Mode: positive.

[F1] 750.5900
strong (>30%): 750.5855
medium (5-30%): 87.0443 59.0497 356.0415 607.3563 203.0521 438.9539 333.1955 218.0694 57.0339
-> Best ion formula, uncertain: C42H81NNaO8+. A better scan would help confirm this. RT = 401 s.
Peak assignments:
  750.5855: C42H81NNaO8+ precursor
  333.1955: C19H27NO4+•
  203.0521: C6H12NaO6+
  87.0443: C4H7O2+
  59.0497: C3H7O+
  57.0339: C3H5O+

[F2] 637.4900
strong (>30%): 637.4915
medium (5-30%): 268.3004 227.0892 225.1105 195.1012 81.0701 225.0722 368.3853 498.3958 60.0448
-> Low-mass fragments fit 81.0701 C6H9+, 60.0448 C2H6NO+. No formula scored well. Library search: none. RT = 403 s

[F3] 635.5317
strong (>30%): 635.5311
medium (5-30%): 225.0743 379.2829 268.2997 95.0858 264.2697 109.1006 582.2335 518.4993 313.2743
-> Low-mass fragments fit 109.1006 C8H13+, 95.0858 C7H11+. No formula scored well. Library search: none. RT = 405 s

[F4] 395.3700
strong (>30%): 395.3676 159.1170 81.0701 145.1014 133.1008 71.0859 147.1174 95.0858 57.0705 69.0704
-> C29H47+; most likely C29H50O2 as [M+H-2H2O]+. No structure assigned. Likely class: Steroids and steroid derivatives. RT = 406 s.
Peak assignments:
  395.3676: C29H47+ precursor
  159.1170: C12H15+
  147.1174: C11H15+
  145.1014: C11H13+
  133.1008: C10H13+
  95.0858: C7H11+
  81.0701: C6H9+
  71.0859: C5H11+
  69.0704: C5H9+
  57.0705: C4H9+

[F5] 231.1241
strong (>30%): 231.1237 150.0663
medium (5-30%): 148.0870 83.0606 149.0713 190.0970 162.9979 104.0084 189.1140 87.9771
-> Composition C12H15N4O+; not identified further. A better scan would help confirm this. RT = 408 s.
Peak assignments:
  231.1237: C12H15N4O+ precursor
  190.0970: C10H12N3O+ loss of C2H3N
  189.1140: C10H13N4+ loss of C2H2O
  150.0663: C7H8N3O+ loss of C5H7N
  149.0713: C8H9N2O+ loss of C4H6N2
  148.0870: C8H10N3+ loss of C4H5NO
  83.0606: C4H7N2+ loss of C8H8N2O

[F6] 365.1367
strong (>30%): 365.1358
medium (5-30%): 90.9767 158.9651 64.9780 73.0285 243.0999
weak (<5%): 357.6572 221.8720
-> Best ion formula, uncertain: C20H22NaO5+. This ion alone may not settle the call. RT = 409 s

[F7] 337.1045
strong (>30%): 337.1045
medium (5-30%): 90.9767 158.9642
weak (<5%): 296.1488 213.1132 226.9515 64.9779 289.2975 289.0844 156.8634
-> Composition C18H18NaO5+; not identified further. This ion alone may not settle the call. RT = 410 s

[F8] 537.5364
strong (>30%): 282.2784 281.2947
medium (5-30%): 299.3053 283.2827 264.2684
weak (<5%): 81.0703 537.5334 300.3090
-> [M+H]+ of C34H68N2O2; a weak lead is N-[2-(hexadecanoylamino)ethyl]hexadecanamide, CCCCCCCCCCCCCCCC(=O)NCCNC(=O)CCCCCCCCCCCCCCC or something close to it. Likely class: Fatty Acyls. RT = 410 s.
Peak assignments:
  537.5334: C34H69N2O2+ precursor
  299.3053: C18H39N2O+
  282.2784: C18H36NO+
  281.2947: C18H37N2+
  264.2684: C18H34N+
Candidates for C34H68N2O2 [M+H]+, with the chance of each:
  N-[2-(hexadecanoylamino)ethyl]hexadecanamide, CCCCCCCCCCCCCCCC(=O)NCCNC(=O)CCCCCCCCCCCCCCC 0.67
  not listed 0.33

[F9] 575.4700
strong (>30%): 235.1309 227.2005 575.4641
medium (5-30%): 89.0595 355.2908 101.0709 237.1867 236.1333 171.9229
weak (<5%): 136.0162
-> Low-mass fragments fit 101.0709 C4H9N2O+, 89.0595 C4H9O2+. No formula scored well. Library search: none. RT = 410 s

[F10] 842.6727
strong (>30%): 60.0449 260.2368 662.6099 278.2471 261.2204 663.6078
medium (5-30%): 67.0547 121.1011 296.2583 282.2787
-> Mass differences fit C6H12O6 to 662.6099. Low-mass fragments fit 121.1011 C9H13+, 67.0547 C5H7+, 60.0449 C2H6NO+. No formula scored well. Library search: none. RT = 411 s

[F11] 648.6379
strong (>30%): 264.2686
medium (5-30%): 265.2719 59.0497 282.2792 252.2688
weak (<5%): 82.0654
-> Low-mass fragments fit 59.0497 C3H7O+. Ranked ion formulas (unconfirmed): C41H82N3O2+ (score 0.09, explains 82%). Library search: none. RT = 411 s

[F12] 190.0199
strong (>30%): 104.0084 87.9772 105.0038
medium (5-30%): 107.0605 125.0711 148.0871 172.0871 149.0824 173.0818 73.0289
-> No formula scored well. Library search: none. RT = 412 s

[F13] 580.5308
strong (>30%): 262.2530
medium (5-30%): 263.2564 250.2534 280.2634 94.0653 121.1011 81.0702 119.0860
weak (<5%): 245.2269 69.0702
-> C36H70NO4+; most likely C36H69NO4 as [M+H]+. No structure assigned. Likely class: Fatty Acyls. RT = 412 s.
Peak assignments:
  280.2634: C18H34NO+
  262.2530: C18H32N+
  250.2534: C17H32N+
  245.2269: C18H29+
  121.1011: C9H13+
  119.0860: C9H11+
  94.0653: C6H8N+
  81.0702: C6H9+
  69.0702: C5H9+

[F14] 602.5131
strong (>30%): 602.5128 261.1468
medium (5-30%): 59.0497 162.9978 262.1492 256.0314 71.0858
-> Probably Cer 36:2;O3, C36H69NO4, as [M+Na]+. This ion alone may not settle the call. RT = 413 s.
Peak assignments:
  602.5128: C36H69NNaO4+ precursor
  261.1468: C14H22NaO3+
  71.0858: C5H11+
  59.0497: C3H7O+

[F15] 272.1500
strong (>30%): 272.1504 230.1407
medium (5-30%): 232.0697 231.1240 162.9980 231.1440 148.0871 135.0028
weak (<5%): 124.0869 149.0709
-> Best ion formula, uncertain: C14H18N5O+. This ion alone may not settle the call. RT = 413 s.
Peak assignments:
  272.1504: C14H18N5O+ precursor
  231.1240: C12H15N4O+ loss of C2H3N
  230.1407: C12H16N5+ loss of C2H2O
  149.0709: C8H9N2O+ loss of C6H9N3
  148.0871: C8H10N3+ loss of C6H8N2O
  124.0869: C6H10N3+ loss of C8H8N2O

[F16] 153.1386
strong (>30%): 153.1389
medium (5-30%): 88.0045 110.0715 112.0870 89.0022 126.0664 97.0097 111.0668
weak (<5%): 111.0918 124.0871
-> Best ion formula, uncertain: C9H17N2+. A better scan would help confirm this. RT = 413 s

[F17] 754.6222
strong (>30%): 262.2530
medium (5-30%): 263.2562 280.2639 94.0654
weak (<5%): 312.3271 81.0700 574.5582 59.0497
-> Tentatively the lipid HexCer 38:2;O2 (C44H83NO8, [M+H]+). RT = 416 s.
Peak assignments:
  574.5582: C38H72NO2+ loss of C6H12O6
  312.3271: C20H42NO+
  280.2639: C18H34NO+
  262.2530: C18H32N+
  94.0654: C6H8N+
  81.0700: C6H9+
  59.0497: C3H7O+

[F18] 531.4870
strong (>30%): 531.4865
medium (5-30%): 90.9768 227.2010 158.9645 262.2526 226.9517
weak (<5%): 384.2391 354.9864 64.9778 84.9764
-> Composition C32H64N2NaO2+; not identified further. This ion alone may not settle the call. RT = 417 s

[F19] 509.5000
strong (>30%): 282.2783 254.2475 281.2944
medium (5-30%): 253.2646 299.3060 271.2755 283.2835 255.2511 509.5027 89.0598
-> Likely N-[2-(tetradecanoylamino)ethyl]hexadecanamide, CCCCCCCCCCCCCCCC(=O)NCCNC(=O)CCCCCCCCCCCCC or a close isomer (C32H64N2O2, [M+H]+). RT = 417 s.
Peak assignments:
  509.5027: C32H65N2O2+ precursor
  299.3060: C18H39N2O+
  282.2783: C18H36NO+
  281.2944: C18H37N2+
  271.2755: C16H35N2O+
  254.2475: C16H32NO+
  253.2646: C16H33N2+
Candidates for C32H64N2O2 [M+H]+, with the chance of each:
  N-[2-(tetradecanoylamino)ethyl]hexadecanamide, CCCCCCCCCCCCCCCC(=O)NCCNC(=O)CCCCCCCCCCCCC 0.78
  not listed 0.22

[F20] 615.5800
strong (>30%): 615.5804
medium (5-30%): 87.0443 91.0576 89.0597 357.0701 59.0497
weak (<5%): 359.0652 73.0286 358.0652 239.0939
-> Likely CCCCCCCCCCCCCCCCCC(=O)NCCNC(=O)CCCCCCCCCCCCCCCCC or a close isomer (C38H76N2O2, [M+Na]+). Likely class: Fatty Acyls. This ion alone may not settle the call. RT = 417 s.
Peak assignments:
  615.5804: C38H76N2NaO2+ precursor
  87.0443: C4H7O2+
  73.0286: C3H5O2+
  59.0497: C3H7O+

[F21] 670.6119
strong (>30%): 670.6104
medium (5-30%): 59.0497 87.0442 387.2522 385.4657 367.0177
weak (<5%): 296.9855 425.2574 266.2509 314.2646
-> Low-mass fragments fit 87.0442 C4H7O2+, 59.0497 C3H7O+. Ranked ion formulas (unconfirmed): C44H80NO3+ (score 0.25, explains 36%). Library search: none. RT = 417 s

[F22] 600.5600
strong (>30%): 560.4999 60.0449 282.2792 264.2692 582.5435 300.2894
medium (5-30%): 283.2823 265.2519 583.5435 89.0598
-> Low-mass fragments fit 89.0598 C4H9O2+, 60.0449 C2H6NO+. No formula scored well. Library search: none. RT = 418 s

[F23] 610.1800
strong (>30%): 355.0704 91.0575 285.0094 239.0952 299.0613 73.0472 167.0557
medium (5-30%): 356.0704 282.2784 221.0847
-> Likely siloxane background ion. RT = 419 s

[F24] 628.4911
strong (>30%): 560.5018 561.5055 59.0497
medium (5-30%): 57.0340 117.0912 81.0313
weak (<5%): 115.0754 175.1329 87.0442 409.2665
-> Low-mass fragments fit 59.0497 C3H7O+, 57.0340 C3H5O+. No formula scored well. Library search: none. RT = 421 s

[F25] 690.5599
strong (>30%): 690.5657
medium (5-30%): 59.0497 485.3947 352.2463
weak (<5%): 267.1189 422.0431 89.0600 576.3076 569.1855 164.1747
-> Low-mass fragments fit 89.0600 C4H9O2+, 59.0497 C3H7O+. Often a marker: 89.0600 (polyethylene glycol unit); isomers are possible. No formula scored well. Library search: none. RT = 424 s

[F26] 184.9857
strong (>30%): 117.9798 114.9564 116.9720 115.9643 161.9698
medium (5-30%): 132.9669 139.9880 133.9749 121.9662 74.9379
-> Likely inorganic or metal-containing ion. RT = 426 s

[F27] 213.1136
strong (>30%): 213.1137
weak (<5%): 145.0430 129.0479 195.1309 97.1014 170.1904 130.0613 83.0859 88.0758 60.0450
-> Best ion formula, uncertain: C12H13N4+. This ion alone may not settle the call. RT = 426 s

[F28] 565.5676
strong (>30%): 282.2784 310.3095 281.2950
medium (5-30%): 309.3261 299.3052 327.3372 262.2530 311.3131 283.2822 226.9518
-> Likely N-[2-(hexadecanoylamino)ethyl]octadecanamide, CCCCCCCCCCCCCCCCCC(=O)NCCNC(=O)CCCCCCCCCCCCCCC or a close isomer (C36H72N2O2, [M+H]+). RT = 427 s.
Peak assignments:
  327.3372: C20H43N2O+
  310.3095: C20H40NO+
  309.3261: C20H41N2+
  299.3052: C18H39N2O+
  282.2784: C18H36NO+
  281.2950: C18H37N2+
  262.2530: C18H32N+
Candidates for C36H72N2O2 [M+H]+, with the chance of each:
  N-[2-(hexadecanoylamino)ethyl]octadecanamide, CCCCCCCCCCCCCCCCCC(=O)NCCNC(=O)CCCCCCCCCCCCCCC 0.72
  not listed 0.28

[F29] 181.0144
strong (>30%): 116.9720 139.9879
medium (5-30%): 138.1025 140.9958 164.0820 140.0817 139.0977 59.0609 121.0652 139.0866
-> Likely nickel adduct ion: NiC6H9N3+. RT = 427 s

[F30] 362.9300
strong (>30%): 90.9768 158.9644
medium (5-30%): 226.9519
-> Likely salt cluster ion: C2H9O10SNa6+. RT = 428 s

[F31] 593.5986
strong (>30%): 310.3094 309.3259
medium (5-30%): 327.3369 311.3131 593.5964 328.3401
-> Likely CCCCCCCCCCCCCCCCCC(=O)NCCNC(=O)CCCCCCCCCCCCCCCCC or a close isomer (C38H76N2O2, [M+H]+). Likely class: Fatty Acyls. RT = 429 s.
Peak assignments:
  593.5964: C38H77N2O2+ precursor
  327.3369: C20H43N2O+
  310.3094: C20H40NO+
  309.3259: C20H41N2+
Candidates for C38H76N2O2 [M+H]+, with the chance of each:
  CCCCCCCCCCCCCCCCCC(=O)NCCNC(=O)CCCCCCCCCCCCCCCCC 0.75
  not listed 0.25

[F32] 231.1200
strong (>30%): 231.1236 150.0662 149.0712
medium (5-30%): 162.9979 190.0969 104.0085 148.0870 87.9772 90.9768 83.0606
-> Low-mass fragments fit 83.0606 C4H7N2+. No formula scored well. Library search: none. RT = 429 s

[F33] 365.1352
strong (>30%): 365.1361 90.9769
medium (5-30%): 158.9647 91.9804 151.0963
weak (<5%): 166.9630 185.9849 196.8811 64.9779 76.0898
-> Best ion formula, uncertain: C20H22NaO5+. This ion alone may not settle the call. RT = 431 s

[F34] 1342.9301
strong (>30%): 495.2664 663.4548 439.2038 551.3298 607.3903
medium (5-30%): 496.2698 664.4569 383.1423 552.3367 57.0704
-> Best ion formula, uncertain: C84H130NO8P2+. This ion alone may not settle the call. Some main peaks are unassigned, so the spectrum may be mixed. RT = 432 s

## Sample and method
Organism: Homo sapiens
Mass spectrometer: Q Exactive
Method: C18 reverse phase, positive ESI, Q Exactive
Material: feces
Extract: ethanol-water (9:1)
Keywords: SEED, untargeted metabolomics, fecal
Accession: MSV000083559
